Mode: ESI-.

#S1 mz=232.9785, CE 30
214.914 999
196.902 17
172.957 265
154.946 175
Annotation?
Likely inorganic or metal-containing ion. Estimated probability 0.80. The spectrum may be mixed. RT 18.4 min.

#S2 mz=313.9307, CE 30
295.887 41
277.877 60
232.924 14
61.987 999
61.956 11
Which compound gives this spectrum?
Likely inorganic or metal-containing ion. Estimated probability 0.80. RT 18.4 min.

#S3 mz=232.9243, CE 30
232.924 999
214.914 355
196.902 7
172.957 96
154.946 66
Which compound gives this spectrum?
Likely inorganic or metal-containing ion. Estimated probability 0.80. RT 18.4 min.

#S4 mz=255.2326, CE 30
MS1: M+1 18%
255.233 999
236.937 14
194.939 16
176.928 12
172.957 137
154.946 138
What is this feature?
Ion formula probably C16H31O2-. RT 18.4 min.

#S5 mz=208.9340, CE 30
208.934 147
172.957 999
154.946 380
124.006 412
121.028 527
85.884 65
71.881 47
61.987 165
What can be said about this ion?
Likely metal adduct ion. Estimated probability 0.69. RT 18.4 min.

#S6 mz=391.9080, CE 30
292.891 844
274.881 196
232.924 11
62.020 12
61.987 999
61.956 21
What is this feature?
Likely inorganic or metal-containing ion. Estimated probability 0.80. RT 18.4 min.

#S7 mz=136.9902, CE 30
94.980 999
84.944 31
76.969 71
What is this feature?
Likely inorganic or metal-containing ion. A better scan would help confirm this. Estimated probability 0.72. RT 18.5 min.

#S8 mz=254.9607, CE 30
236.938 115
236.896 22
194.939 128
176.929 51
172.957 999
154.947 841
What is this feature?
Likely inorganic or metal-containing ion. Estimated probability 0.80. The spectrum may be mixed. RT 18.5 min.

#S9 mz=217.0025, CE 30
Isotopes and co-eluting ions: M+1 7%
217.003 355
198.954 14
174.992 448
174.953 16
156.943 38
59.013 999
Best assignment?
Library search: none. Formula candidates: C4H11O6P2-, score 0.15. Neutral losses: C2H2O to 174.992. RT 18.5 min.

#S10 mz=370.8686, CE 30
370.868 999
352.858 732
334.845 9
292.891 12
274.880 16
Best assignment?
Likely inorganic or metal-containing ion. Estimated probability 0.80. RT 18.5 min.

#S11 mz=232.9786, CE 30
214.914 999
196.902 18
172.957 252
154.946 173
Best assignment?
Likely inorganic or metal-containing ion. Estimated probability 0.80. The spectrum may be mixed. RT 18.5 min.

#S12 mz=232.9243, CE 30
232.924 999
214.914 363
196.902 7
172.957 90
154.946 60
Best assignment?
Likely inorganic or metal-containing ion. Estimated probability 0.80. RT 18.5 min.

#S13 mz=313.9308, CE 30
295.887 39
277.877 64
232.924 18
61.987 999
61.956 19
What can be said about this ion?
Likely inorganic or metal-containing ion. Estimated probability 0.80. RT 18.5 min.

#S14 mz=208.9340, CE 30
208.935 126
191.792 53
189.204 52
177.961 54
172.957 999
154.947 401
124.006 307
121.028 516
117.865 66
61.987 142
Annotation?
Likely metal adduct ion. Estimated probability 0.69. RT 18.5 min.

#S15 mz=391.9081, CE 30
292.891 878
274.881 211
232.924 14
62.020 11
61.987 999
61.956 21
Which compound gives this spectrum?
Likely inorganic or metal-containing ion. Estimated probability 0.80. RT 18.5 min.

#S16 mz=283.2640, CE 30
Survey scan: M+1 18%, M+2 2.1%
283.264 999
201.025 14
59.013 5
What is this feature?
Ion formula C18H35O2-; adduct and structure open. RT 18.5 min.

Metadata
Sample origin: Mus musculus
MS platform: Thermo Q Exactive HF-X Orbitrap
Material: Liver
Treatment: fed (control)
Method: HILIC negative mode
Genotype: wild type
Extract: acetonitrile/methanol/water 4/4/2
Run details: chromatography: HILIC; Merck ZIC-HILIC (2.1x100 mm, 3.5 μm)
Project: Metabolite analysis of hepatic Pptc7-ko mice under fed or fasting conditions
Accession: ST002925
